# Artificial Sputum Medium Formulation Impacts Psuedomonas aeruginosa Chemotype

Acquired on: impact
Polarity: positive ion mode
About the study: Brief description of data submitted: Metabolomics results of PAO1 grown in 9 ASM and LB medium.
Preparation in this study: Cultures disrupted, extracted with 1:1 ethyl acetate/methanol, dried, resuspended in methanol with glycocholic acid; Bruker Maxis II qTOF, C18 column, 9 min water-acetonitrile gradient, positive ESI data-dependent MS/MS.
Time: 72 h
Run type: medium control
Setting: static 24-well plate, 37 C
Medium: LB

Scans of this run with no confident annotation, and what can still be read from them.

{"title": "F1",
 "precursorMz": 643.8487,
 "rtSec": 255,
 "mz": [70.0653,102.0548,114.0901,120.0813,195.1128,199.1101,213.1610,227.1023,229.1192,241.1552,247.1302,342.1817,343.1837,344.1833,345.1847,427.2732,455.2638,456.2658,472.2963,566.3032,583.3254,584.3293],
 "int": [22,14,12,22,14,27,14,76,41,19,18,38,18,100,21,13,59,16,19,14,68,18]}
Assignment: Fragments with one fitting formula: 120.0813 C8H10N+, 102.0548 C4H8NO2+, 70.0653 C4H8N+. No formula scored well. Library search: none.

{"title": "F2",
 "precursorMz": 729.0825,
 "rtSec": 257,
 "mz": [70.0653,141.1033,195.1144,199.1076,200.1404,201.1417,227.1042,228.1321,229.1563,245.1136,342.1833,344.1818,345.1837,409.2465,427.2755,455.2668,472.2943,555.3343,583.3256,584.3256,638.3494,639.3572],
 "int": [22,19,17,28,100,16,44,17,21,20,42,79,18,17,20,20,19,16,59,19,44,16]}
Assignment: Fragments with one fitting formula: 70.0653 C4H8N+. No formula scored well. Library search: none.

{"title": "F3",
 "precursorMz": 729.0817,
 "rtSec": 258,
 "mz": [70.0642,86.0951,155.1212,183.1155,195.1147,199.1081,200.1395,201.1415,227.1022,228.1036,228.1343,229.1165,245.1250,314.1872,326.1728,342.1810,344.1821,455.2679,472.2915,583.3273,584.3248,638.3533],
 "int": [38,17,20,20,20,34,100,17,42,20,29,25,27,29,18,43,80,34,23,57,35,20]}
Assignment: No formula scored well. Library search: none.

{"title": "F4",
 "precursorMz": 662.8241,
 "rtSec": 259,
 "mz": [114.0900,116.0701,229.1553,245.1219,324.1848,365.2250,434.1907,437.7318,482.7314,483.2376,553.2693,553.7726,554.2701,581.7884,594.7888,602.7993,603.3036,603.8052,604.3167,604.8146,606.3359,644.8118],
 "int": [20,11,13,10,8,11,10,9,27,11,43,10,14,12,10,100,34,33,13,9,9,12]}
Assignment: Precursor loses H2O to 644.8118. Fragments with one fitting formula: 116.0701 C5H10NO2+. No formula scored well. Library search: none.

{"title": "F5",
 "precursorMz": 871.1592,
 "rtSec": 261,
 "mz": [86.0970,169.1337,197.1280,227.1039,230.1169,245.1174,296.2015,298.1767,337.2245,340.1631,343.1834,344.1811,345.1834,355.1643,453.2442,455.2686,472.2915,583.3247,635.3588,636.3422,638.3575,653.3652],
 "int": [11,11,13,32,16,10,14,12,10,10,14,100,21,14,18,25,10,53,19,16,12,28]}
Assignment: Fragments with one fitting formula: 169.1337 C9H17N2O+, 86.0970 C5H12N+. No formula scored well. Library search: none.

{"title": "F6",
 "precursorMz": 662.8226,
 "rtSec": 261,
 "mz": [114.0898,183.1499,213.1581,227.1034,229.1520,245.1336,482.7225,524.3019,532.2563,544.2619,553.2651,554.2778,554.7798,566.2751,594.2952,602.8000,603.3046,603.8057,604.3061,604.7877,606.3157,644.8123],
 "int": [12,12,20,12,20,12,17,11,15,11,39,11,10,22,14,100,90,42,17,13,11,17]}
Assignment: Precursor loses H2O to 644.8123, C2H4O2 to 602.8000. No formula scored well. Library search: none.

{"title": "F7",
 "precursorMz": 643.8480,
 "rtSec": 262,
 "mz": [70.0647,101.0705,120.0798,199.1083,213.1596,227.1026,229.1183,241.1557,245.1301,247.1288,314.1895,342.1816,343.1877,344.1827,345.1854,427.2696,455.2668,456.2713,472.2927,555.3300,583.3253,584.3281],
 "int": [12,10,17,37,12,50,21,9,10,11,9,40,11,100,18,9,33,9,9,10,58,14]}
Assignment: Fragments with one fitting formula: 101.0705 C4H9N2O+, 70.0647 C4H8N+. No formula scored well. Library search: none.

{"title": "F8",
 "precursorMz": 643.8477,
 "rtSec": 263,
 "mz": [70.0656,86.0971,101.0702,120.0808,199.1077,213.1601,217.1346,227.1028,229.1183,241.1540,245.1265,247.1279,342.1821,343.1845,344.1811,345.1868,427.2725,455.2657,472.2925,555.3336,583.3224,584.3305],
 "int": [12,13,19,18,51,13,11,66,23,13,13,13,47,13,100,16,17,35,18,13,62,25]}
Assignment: Fragments with one fitting formula: 120.0808 C8H10N+, 101.0702 C4H9N2O+, 70.0656 C4H8N+. No formula scored well. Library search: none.

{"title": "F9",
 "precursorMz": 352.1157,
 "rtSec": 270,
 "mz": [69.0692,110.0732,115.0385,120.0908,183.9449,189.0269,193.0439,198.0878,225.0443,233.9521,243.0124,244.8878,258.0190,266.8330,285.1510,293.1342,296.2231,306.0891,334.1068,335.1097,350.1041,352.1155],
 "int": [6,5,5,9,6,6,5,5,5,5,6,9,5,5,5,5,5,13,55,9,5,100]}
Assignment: Best ion formula, uncertain: C18H19NNaO5+. This scan alone may not settle the call.

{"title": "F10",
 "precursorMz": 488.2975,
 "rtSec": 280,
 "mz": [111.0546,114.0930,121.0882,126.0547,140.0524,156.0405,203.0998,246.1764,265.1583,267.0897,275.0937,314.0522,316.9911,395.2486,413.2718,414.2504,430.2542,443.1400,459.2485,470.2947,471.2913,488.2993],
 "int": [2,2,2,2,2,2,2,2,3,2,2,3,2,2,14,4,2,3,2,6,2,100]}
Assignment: The ion is C26H43NNaO6+.

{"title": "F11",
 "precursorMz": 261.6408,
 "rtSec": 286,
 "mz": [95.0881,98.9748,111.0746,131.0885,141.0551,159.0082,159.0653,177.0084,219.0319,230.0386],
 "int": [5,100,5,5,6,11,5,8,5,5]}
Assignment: Reads as inorganic or metal-containing ion. This scan alone may not settle the call.

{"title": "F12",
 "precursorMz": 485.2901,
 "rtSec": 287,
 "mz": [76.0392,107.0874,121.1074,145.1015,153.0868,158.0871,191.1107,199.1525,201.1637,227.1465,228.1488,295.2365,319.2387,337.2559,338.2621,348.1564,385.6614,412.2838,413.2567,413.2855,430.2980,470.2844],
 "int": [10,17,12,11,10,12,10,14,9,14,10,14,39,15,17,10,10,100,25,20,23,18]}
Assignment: Fragments with one fitting formula: 145.1015 C11H13+, 76.0392 C2H6NO2+. No formula scored well. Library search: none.

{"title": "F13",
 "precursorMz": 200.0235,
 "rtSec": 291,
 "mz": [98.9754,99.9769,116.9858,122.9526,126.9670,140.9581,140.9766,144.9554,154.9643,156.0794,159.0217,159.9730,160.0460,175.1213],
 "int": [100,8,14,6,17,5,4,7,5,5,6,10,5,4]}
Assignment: Reads as inorganic or metal-containing ion.

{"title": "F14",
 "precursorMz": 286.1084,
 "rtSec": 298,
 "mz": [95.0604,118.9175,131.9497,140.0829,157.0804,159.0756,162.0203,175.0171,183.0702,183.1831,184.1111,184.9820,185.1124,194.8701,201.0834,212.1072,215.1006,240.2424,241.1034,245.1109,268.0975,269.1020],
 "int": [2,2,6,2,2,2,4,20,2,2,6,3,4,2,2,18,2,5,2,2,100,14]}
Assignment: Likely formula C16H15NO4 ([M+H]+, ion C16H16NO4+). This scan alone may not settle the call.
Assigned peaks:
  m/z 268.0975 C16H14NO3+
  m/z 212.1072 C14H14NO+
  m/z 184.1111 C13H14N+
Ranked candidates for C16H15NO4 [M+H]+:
  0.33 Coumarin 343, O=C(O)c1cc2cc3c4c(c2oc1=O)CCCN4CCC3
  0.67 other

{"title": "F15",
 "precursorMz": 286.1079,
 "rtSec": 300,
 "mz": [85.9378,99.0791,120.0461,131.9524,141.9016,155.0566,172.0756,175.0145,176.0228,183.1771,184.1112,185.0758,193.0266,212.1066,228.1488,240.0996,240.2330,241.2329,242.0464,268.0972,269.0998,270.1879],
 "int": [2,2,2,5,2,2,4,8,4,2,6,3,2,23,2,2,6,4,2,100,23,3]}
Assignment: Likely formula C16H15NO4 ([M+H]+, ion C16H16NO4+). This scan alone may not settle the call.
Assigned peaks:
  m/z 268.0972 C16H14NO3+
  m/z 212.1066 C14H14NO+
  m/z 184.1112 C13H14N+
Ranked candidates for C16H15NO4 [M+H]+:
  0.33 Coumarin 343, O=C(O)c1cc2cc3c4c(c2oc1=O)CCCN4CCC3
  0.67 other
